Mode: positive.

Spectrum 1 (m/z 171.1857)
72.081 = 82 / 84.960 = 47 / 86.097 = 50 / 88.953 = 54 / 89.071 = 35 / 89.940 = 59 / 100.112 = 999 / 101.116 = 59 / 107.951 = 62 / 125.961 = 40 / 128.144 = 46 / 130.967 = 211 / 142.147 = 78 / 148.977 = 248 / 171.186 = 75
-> Likely formula C10H22N2 ([M+H]+, ion C10H23N2+). This scan alone may not settle the call. Estimated probability 0.83. It comes off at 0.1 min.
Fragment ions: 72.081 = C4H10N+; 86.097 = C5H12N+; 100.112 = C6H14N+; 128.144 = C8H18N+; 171.186 = C10H23N2+ precursor
Structure candidates for C10H22N2 [M+H]+, most likely first: N,N,N',N'-tetraethylethene-1,2-diamine, CCN(C=CN(CC)CC)CC, p=0.16; something else, p=0.84

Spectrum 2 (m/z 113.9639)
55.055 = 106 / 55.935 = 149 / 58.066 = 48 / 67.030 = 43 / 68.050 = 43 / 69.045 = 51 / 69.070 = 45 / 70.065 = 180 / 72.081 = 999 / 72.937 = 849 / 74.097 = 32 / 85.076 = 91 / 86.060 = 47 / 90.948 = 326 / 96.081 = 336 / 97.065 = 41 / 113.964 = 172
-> Likely iron adduct ion: FeC2H4NO+. This scan alone may not settle the call. Estimated probability 0.95. It comes off at 0.1 min.

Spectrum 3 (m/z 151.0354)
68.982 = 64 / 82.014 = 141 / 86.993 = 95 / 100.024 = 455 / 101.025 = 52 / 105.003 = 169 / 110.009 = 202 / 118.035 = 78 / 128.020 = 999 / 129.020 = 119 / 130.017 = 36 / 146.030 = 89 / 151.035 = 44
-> Likely magnesium adduct ion: MgC5H7N2O2+. Estimated probability 0.79. It comes off at 0.1 min.

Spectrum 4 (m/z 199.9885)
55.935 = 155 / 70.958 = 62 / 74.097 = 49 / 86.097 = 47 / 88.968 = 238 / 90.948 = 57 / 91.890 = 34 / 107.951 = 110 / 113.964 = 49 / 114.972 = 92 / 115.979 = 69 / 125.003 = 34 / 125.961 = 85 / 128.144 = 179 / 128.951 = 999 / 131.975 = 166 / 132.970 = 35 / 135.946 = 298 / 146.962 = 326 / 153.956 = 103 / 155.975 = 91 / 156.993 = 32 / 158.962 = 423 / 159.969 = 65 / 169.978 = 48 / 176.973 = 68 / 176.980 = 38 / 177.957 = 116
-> Reads as inorganic or metal-containing ion. Estimated probability 0.80. It comes off at 0.1 min.

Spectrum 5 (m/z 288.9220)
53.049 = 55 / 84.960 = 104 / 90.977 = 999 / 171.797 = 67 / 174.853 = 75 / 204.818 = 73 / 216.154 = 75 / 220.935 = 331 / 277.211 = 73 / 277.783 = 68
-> Reads as inorganic or metal-containing ion. Estimated probability 0.65. It comes off at 0.1 min.

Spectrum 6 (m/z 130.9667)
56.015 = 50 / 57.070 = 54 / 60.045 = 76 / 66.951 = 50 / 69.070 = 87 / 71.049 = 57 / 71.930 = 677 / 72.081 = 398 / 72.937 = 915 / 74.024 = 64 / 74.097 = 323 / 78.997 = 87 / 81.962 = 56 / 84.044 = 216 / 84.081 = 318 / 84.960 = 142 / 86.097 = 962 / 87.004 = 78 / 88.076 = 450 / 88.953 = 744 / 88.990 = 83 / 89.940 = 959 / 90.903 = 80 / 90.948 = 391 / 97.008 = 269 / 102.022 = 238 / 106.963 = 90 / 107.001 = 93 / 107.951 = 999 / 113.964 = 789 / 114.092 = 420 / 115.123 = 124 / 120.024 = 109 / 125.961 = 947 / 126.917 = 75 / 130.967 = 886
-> Likely iron adduct ion: FeC2H5NO2+. Estimated probability 0.97. It comes off at 0.1 min.

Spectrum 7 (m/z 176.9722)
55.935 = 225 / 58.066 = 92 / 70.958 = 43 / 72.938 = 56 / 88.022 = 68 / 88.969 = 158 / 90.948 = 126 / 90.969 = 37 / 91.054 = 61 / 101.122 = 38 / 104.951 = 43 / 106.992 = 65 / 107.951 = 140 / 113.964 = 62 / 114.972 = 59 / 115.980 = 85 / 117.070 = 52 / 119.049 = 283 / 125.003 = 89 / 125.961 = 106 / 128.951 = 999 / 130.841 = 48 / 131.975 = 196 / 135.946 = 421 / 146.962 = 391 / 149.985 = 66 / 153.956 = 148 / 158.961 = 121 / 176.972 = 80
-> Reads as inorganic or metal-containing ion. Estimated probability 0.80. It comes off at 0.1 min.

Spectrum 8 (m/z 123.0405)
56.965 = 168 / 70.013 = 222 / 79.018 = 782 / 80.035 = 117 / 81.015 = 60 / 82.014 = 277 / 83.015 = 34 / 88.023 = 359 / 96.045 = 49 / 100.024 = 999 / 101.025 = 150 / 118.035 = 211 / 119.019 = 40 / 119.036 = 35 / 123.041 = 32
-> Likely magnesium adduct ion: MgC4H7N2O+. This scan alone may not settle the call. Estimated probability 0.85. It comes off at 0.2 min.

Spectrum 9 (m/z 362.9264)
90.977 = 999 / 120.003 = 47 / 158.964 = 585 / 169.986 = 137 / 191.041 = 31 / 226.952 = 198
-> Likely salt cluster ion: C5H5O10Na6+. Estimated probability 0.94. It comes off at 0.2 min.

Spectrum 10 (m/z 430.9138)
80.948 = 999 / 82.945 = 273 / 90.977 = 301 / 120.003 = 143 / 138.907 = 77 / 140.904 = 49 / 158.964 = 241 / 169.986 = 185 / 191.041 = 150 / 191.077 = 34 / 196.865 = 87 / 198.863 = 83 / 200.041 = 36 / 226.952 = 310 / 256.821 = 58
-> Reads as inorganic or metal-containing ion. Estimated probability 0.80. It comes off at 0.2 min.

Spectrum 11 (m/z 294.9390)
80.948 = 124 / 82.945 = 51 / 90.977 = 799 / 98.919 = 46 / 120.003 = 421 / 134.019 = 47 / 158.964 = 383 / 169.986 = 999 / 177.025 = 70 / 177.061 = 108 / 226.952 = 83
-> Likely salt cluster ion: C4O4F6Na3+. Estimated probability 0.97. It comes off at 0.2 min.

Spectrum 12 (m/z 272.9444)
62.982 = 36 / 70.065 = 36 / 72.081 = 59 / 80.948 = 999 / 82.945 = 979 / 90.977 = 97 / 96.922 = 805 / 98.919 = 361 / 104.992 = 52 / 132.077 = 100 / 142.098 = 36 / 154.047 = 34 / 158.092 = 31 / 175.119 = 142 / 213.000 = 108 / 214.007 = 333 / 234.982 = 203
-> Reads as inorganic or metal-containing ion. This scan alone may not settle the call. Estimated probability 0.78. It comes off at 0.2 min.

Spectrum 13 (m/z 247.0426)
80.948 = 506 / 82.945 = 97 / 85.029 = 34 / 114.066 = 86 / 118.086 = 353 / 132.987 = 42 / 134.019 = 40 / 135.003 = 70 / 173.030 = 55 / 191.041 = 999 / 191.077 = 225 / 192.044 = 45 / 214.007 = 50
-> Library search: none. No confident formula. It comes off at 0.3 min.

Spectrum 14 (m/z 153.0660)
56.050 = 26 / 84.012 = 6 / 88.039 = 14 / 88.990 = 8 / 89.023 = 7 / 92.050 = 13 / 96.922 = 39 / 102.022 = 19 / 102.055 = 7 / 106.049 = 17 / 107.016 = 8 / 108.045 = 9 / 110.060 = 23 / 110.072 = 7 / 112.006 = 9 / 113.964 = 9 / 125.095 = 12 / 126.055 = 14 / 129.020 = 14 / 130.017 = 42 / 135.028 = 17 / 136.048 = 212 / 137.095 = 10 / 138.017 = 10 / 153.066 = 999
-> Likely formula C7H8N2O2 ([M+H]+, ion C7H9N2O2+). It comes off at 0.3 min.

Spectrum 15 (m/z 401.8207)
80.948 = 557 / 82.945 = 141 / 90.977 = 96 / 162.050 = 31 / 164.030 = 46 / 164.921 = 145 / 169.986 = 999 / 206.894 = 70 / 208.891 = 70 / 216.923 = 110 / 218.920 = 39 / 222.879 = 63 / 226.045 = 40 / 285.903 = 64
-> Reads as inorganic or metal-containing ion. Estimated probability 0.65. It comes off at 0.3 min.

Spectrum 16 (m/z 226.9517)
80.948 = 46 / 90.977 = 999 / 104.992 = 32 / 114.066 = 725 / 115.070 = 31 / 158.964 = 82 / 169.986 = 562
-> Reads as inorganic or metal-containing ion. Estimated probability 0.80. It comes off at 0.3 min.

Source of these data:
Organism: Homo sapiens
Instrument: Q Exactive
Run details: material: serum
Dataset: U19 T1000 Serum Untargeted Metabolomics
